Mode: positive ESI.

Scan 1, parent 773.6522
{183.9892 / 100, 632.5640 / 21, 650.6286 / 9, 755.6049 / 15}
Best ion formula, uncertain: C44H90N2O6P+. This scan alone may not settle the call. Eluted at 22.6 min.

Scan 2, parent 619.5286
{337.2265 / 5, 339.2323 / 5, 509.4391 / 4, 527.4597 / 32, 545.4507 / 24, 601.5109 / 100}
Best ion formula, uncertain: C39H71O5+. Eluted at 22.6 min.

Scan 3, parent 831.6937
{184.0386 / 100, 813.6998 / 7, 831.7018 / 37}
Best ion formula, uncertain: C47H96N2O7P+. Another ion of the same compound would help confirm this. Estimated probability 0.80. Eluted at 22.6 min.
Peak formulas, by exact mass: 831.7018 precursor | 184.0386 C11H6NO2+

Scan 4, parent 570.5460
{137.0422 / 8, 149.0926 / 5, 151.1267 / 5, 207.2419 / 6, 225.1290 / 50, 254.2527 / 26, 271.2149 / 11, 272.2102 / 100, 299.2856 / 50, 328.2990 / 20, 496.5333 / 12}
Best ion formula, uncertain: C35H72NO4+. This scan alone may not settle the call. Eluted at 22.7 min.

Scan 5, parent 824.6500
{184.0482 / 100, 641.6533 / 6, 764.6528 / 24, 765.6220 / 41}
Composition C48H91NO7P+; not identified further. This scan alone may not settle the call. Eluted at 22.7 min.

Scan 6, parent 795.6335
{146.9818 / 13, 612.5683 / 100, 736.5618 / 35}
Likely formula C44H89N2O6P ([M+Na]+, ion C44H89N2NaO6P+). Likely class: Sphingolipids. Estimated probability 0.76. Eluted at 22.8 min.
Peak formulas, by exact mass: 736.5618 C41H80NNaO6P+ (loss of C3H9N) | 612.5683 C39H75NNaO2+ | 146.9818 C2H5NaO4P+

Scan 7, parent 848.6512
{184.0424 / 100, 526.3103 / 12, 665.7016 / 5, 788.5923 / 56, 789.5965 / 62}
Best ion formula, uncertain: C50H91NO7P+. This scan alone may not settle the call. Eluted at 22.8 min.

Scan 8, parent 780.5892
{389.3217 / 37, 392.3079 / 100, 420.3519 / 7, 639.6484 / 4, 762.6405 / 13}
Best ion formula, uncertain: C45H83NO7P+. This scan alone may not settle the call. Estimated probability 0.71. Eluted at 22.9 min.
Peak formulas, by exact mass: 389.3217 C29H41+

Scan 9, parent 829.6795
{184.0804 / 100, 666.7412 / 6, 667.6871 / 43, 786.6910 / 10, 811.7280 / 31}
Best ion formula, uncertain: C47H94N2O7P+. This scan alone may not settle the call. Eluted at 23.0 min.

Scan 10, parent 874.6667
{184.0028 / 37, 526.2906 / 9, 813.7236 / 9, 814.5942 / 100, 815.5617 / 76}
Best ion formula, uncertain: C52H93NO7P+. This scan alone may not settle the call. Eluted at 23.0 min.

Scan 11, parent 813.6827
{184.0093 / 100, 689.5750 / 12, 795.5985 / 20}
Composition C47H94N2O6P+; not identified further. This scan alone may not settle the call. Some main peaks are unassigned, so the spectrum may be mixed. Eluted at 23.0 min.

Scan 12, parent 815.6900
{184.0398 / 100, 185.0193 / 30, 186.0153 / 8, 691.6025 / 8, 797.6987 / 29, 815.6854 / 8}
A weak lead: SM 42:2;O2, C47H93N2O6P, [M+H]+. What was isolated is the M+2 isotope of that ion. Estimated probability 0.56. Eluted at 23.1 min.

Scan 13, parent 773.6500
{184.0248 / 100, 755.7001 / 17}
Best ion formula, uncertain: C44H90N2O6P+. This scan alone may not settle the call. Eluted at 23.1 min.

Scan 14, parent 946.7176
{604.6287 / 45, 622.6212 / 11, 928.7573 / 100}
Composition C52H100NO13+; not identified further. This scan alone may not settle the call. Some main peaks are unassigned, so the spectrum may be mixed. Eluted at 23.1 min.

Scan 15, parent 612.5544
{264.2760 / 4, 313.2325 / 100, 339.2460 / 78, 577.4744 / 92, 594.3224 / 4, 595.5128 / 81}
Composition C37H74NO5+; not identified further. Some main peaks are unassigned, so the spectrum may be mixed. Eluted at 23.3 min.

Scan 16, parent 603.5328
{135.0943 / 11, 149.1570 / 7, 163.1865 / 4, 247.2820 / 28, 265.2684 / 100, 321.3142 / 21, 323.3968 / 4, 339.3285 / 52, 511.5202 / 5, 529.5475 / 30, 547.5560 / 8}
Composition C39H71O4+; not identified further. This scan alone may not settle the call. Eluted at 23.4 min.

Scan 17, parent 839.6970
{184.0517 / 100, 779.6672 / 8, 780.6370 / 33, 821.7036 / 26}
Likely the lipid SM 44:3;O2 (C49H95N2O6P, [M+H]+). This scan alone may not settle the call. Estimated probability 0.74. Eluted at 23.4 min.
Peak formulas, by exact mass: 780.6370 C47H89O6P+• | 779.6672 C48H92O5P+ (loss of CH4N2O)

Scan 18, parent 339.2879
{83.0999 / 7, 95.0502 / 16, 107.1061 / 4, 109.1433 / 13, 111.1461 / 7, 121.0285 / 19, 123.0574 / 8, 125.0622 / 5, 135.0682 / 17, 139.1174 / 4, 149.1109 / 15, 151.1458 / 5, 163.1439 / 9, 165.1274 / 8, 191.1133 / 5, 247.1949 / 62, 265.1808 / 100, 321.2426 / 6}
Composition C21H39O3+; not identified further. This scan alone may not settle the call. Some main peaks are unassigned, so the spectrum may be mixed. Eluted at 23.5 min.

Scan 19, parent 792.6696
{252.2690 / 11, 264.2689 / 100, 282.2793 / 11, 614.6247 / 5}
Likely the lipid HexCer 42:2;O2 (C48H91NO8, [M+H-H2O]+). Estimated probability 0.82. Eluted at 23.5 min.
Peak formulas, by exact mass: 614.6247 C42H80NO+ | 282.2793 C18H36NO+ | 264.2689 C18H34N+ | 252.2690 C17H34N+

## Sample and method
Species: Homo sapiens
Mass spectrometer: LTQ Velos ETD
Sample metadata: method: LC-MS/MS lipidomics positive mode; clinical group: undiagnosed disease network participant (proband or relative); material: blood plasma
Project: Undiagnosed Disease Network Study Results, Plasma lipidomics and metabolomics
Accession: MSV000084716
